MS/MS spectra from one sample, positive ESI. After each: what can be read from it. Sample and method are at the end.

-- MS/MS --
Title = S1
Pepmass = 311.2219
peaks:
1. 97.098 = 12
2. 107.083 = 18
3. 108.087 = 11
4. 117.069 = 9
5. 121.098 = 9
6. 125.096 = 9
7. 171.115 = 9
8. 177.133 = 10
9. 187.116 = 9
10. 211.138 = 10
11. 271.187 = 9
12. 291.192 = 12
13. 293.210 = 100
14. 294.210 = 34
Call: Likely formula C18H30O4 ([M+H]+, ion C18H31O4+). Some main peaks are unassigned, so the spectrum may be mixed. Retention 6.9 min.

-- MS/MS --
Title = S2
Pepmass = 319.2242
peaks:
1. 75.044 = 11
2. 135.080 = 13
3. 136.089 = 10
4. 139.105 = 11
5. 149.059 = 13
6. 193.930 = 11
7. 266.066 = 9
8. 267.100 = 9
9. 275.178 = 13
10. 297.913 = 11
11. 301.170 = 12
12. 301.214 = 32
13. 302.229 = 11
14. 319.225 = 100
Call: Neutral losses: H2O to 301.214. By mass alone: 75.044 C3H7O2+. Formula candidates: C20H31O3+ (score 0.45, explains 36%). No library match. Retention 7.3 min.

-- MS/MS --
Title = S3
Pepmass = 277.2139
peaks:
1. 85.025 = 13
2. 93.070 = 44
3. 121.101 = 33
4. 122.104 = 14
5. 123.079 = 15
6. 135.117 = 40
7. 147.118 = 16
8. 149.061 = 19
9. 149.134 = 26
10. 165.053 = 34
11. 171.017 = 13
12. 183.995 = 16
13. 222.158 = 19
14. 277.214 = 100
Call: Best ion formula, uncertain: C18H29O2+. This scan alone may not settle the call. Retention 6.8 min.

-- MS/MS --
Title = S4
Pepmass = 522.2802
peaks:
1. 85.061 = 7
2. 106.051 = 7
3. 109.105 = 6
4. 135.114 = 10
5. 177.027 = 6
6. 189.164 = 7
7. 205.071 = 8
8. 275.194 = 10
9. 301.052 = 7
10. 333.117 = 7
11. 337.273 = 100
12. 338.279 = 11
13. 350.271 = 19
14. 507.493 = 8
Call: Best ion formula, uncertain: C24H45NO9P+. (p = 0.77). Retention 6.6 min.
Peak formulas, by exact mass: 106.051 = C3H8NO3+; 189.164 = C14H21+; 205.071 = C8H13O6+; 337.273 = C21H37O3+

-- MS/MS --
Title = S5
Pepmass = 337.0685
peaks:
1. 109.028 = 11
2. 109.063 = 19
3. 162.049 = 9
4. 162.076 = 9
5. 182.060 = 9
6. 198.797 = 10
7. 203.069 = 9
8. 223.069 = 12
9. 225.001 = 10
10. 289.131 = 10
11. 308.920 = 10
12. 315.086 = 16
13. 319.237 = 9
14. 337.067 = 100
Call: The ion is C17H14NaO6+. This ion alone may not settle the call. Retention 4.7 min.

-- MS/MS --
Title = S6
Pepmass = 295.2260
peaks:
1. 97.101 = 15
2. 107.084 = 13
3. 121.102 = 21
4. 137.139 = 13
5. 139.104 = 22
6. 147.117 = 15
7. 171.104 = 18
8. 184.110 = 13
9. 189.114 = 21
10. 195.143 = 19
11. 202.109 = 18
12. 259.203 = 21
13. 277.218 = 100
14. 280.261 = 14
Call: The ion is C18H31O3+. Some main peaks are unassigned, so the spectrum may be mixed. Retention 6.3 min.

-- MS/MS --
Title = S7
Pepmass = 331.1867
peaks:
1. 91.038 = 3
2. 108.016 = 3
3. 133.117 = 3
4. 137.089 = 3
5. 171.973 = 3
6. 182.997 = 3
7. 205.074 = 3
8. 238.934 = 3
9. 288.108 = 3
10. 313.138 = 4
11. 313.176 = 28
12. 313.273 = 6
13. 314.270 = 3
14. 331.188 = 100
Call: Best ion formula, uncertain: C18H28NaO4+. This ion alone may not settle the call. (p = 0.87). Retention 6.9 min.
Peak formulas, by exact mass: 91.038 = C3H7O3+; 313.176 = C18H26NaO3+ (H2O lost); 331.188 = C18H28NaO4+ precursor

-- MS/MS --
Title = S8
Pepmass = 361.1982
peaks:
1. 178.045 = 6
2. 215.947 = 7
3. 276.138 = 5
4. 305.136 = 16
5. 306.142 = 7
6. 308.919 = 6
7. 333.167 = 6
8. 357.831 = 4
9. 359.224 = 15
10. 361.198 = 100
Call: Best ion formula, uncertain: C19H30NaO5+. Retention 7.3 min.

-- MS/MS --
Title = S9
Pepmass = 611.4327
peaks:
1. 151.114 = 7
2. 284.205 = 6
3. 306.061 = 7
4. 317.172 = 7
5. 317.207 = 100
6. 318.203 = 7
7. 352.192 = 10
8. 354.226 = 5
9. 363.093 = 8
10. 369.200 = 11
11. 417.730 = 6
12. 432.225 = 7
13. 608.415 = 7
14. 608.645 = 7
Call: Best ion formula, uncertain: C36H60NaO6+. This scan alone may not settle the call. (p = 0.65). Retention 7.5 min.
Peak formulas, by exact mass: 317.207 = C18H30NaO3+; 369.200 = C21H30NaO4+

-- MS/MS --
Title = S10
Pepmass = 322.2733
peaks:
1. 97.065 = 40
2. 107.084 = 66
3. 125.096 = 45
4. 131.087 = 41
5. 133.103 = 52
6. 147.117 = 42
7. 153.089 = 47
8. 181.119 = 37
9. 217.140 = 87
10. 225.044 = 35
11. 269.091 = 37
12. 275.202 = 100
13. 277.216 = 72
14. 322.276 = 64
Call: The ion is C20H36NO2+. Some main peaks are unassigned, so the spectrum may be mixed. Retention 7.6 min.

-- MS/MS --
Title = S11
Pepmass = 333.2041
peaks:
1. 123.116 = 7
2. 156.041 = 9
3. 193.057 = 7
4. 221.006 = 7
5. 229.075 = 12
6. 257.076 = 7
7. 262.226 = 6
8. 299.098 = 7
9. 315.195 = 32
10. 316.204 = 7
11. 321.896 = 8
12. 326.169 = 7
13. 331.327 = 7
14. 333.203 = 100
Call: Best ion formula, uncertain: C20H29O4+. The call may need more than this one scan. Retention 7.4 min.

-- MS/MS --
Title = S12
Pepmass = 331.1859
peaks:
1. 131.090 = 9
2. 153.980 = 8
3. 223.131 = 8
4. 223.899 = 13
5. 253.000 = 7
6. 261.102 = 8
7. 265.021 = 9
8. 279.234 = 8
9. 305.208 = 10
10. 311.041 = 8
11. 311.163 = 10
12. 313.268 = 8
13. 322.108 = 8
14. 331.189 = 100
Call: Best ion formula, uncertain: C18H28NaO4+. This ion alone may not settle the call. Retention 6.5 min.

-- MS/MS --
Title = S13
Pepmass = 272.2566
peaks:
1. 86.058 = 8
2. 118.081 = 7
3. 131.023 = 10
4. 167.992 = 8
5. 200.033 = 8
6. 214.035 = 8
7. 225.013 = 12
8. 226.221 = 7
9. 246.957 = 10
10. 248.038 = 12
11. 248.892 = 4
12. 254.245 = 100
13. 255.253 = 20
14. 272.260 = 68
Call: Likely formula C16H33NO2 ([M+H]+, ion C16H34NO2+). This scan alone may not settle the call. (p = 0.74). Retention 5.5 min.
Peak formulas, by exact mass: 254.245 = C16H32NO+ (H2O lost); 272.260 = C16H34NO2+ precursor

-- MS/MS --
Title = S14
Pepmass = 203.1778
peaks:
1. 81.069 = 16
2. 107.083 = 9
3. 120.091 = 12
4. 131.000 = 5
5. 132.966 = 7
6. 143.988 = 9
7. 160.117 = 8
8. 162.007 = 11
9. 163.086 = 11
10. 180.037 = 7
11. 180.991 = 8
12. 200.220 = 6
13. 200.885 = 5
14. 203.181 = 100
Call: Best ion formula, uncertain: C15H23+. This scan alone may not settle the call. Retention 6.8 min.

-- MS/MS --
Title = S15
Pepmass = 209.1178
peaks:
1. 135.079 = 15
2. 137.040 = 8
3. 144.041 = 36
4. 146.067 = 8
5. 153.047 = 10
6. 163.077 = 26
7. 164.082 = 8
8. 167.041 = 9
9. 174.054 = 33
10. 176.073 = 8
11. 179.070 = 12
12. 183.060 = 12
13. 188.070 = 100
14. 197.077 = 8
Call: Best ion formula, uncertain: C12H17O3+. May be an in-source fragment. Some main peaks are unassigned, so the spectrum may be mixed. Retention 5.8 min.

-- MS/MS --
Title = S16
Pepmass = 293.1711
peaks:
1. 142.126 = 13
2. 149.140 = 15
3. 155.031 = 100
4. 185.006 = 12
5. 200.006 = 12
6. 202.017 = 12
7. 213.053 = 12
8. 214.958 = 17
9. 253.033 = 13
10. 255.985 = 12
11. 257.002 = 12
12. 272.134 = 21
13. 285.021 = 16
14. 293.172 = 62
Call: Best ion formula, uncertain: C15H26NaO4+. This scan alone may not settle the call. Some main peaks are unassigned, so the spectrum may be mixed. Retention 8.0 min.

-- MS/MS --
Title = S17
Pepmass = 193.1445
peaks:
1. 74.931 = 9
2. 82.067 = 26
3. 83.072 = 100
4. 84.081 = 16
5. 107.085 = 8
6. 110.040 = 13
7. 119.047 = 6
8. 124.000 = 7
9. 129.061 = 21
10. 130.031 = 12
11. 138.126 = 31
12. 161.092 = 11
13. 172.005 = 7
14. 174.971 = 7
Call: By mass alone: 84.081 C5H10N+. Formula candidates: C10H17N4+ (score 0.11, explains 37%). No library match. Retention 5.2 min.

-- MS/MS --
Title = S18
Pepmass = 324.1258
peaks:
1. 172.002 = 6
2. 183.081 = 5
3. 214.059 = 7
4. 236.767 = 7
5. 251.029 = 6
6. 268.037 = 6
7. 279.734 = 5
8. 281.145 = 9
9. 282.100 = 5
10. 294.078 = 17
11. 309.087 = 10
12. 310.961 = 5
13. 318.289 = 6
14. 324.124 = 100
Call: Best ion formula, uncertain: C19H18NO4+. This scan alone may not settle the call. Retention 6.6 min.

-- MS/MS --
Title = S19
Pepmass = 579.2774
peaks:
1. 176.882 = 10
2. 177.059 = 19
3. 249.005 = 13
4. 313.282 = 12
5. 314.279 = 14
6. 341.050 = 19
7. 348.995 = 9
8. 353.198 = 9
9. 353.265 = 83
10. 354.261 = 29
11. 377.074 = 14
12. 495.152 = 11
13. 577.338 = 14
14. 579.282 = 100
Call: Best ion formula, uncertain: C25H48NaO11S+. This ion alone may not settle the call. (p = 0.62). Retention 7.1 min.
Peak formulas, by exact mass: 177.059 = C7H13O3S+; 353.198 = C16H33O6S+; 579.282 = C25H48NaO11S+ precursor

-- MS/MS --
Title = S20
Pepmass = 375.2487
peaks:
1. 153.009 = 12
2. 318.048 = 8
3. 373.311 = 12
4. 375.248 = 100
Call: The ion is C21H36NaO4+. This ion alone may not settle the call. Retention 8.2 min.

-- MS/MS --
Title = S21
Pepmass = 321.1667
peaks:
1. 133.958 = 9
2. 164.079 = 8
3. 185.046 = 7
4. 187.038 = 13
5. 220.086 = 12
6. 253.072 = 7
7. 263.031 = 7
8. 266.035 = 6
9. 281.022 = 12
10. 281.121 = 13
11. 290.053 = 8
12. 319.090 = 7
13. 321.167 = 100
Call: Best ion formula, uncertain: C16H26NaO5+. This ion alone may not settle the call. Retention 4.6 min.

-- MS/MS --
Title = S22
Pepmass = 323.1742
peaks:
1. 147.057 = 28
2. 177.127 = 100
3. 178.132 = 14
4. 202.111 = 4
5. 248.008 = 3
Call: Likely formula C20H22N2O2 ([M+H]+, ion C20H23N2O2+). This scan alone may not settle the call. (p = 0.91). Retention 6.7 min.
Peak formulas, by exact mass: 177.127 = C12H17O+
Structure candidates for C20H22N2O2 [M+H]+, most likely first: CC(C)(C)c1ccc(CCOc2ncnc3ccccc23)c(O)c1 (in silico), p=0.10; CC(C)(CO)c1ccc(CCOc2ncnc3ccccc23)cc1 (in silico), p=0.03; 4-[2-(4-butoxyphenyl)ethoxy]quinazoline, CCCCOc1ccc(CCOc2ncnc3ccccc23)cc1, p=0.03; other, p=0.84

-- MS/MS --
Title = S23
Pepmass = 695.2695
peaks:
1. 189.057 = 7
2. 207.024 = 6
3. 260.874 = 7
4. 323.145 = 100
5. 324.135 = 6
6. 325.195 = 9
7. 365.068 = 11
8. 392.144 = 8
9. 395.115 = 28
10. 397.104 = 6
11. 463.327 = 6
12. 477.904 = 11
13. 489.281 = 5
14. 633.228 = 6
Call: Formula candidates: C25H47N2O20+ (score 0.08, explains 87%). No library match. Retention 5.7 min.

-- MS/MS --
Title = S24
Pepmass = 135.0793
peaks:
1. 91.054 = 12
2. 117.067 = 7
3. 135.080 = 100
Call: Best ion formula, uncertain: C9H11O+. May be an in-source fragment. (p = 0.71). Retention 5.8 min.
Peak formulas, by exact mass: 91.054 = C7H7+ (C2H4O lost); 135.080 = C9H11O+ precursor

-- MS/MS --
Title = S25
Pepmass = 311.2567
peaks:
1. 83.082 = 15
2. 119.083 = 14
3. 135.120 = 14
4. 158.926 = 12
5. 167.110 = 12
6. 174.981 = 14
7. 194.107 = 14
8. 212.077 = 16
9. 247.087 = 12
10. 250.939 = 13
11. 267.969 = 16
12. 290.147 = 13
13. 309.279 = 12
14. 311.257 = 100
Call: Best ion formula, uncertain: C19H35O3+. This scan alone may not settle the call. Some main peaks are unassigned, so the spectrum may be mixed. Retention 8.1 min.

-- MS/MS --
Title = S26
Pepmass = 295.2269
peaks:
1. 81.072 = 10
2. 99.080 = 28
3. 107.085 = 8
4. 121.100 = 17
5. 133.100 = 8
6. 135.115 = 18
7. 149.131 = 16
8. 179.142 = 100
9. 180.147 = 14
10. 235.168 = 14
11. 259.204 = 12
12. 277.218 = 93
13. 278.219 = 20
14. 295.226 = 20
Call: Tentatively the lipid FA 18:3;O (C18H30O3, [M+H]+). (p = 0.51). Retention 7.5 min.
Peak formulas, by exact mass: 99.080 = C6H11O+; 107.085 = C8H11+; 121.100 = C9H13+; 133.100 = C10H13+; 135.115 = C10H15+; 149.131 = C11H17+; 179.142 = C12H19O+; 235.168 = C15H23O2+ (C3H8O lost); 259.204 = C18H27O+ (2 H2O lost); 277.218 = C18H29O2+ (H2O lost); 295.226 = C18H31O3+ precursor

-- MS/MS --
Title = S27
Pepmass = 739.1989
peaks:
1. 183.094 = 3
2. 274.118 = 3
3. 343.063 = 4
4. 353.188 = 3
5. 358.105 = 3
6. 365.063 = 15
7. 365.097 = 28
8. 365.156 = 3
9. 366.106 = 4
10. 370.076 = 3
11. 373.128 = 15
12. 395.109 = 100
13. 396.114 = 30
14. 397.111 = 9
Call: Formula candidates: C38H36NaO14+ (score 0.08, explains 88%). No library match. Retention 4.8 min.

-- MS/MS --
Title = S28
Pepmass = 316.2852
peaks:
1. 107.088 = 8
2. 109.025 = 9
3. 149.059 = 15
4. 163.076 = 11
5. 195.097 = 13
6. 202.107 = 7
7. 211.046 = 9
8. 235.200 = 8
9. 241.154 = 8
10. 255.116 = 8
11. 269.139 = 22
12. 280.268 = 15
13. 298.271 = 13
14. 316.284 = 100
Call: Best ion formula, uncertain: C18H38NO3+. Retention 6.1 min.

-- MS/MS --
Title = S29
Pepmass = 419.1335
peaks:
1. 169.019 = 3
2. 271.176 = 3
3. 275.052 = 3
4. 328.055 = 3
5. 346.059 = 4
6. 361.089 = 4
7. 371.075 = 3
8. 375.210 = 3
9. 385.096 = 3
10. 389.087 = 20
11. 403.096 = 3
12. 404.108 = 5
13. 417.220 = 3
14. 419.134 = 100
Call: Likely formula C21H22O9 ([M+H]+, ion C21H23O9+). Retention 6.3 min.

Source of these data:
Species: Citrus sinensis
Instrument: maXis 4G
Sample: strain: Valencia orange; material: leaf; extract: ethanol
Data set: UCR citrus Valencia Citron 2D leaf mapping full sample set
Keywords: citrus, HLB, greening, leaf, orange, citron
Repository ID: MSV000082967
